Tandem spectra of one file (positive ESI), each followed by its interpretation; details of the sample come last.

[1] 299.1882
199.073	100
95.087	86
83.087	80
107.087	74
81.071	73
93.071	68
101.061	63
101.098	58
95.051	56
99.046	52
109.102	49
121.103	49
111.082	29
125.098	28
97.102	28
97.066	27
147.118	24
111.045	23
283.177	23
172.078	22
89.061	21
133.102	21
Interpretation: Unassigned. Observed at 260 s.

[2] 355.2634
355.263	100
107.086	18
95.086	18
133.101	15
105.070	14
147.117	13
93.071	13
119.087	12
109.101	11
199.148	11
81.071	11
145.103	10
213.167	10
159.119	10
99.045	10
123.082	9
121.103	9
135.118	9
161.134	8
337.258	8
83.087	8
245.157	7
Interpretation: Ion formula C24H35O2+; adduct and structure open. Observed at 260 s.

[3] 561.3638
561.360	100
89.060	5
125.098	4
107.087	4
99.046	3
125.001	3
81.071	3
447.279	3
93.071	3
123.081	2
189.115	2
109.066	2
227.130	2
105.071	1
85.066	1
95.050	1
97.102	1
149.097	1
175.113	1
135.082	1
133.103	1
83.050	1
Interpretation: Small ions: 149.097 C10H13O+, 123.081 C8H11O+, 109.066 C7H9O+, 89.060 C4H9O2+. Commonly read as 89.060 (polyethylene glycol unit), though other structures fit. Observed at 261 s.

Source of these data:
Source: Homo sapiens
Instrument: Q Exactive
Preparation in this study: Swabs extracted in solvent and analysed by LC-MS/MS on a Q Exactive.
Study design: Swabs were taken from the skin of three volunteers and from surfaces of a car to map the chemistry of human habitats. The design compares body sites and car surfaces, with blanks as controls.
Run details: material: skin swab; area: right
Study: MS Group 3 through 3
Accession: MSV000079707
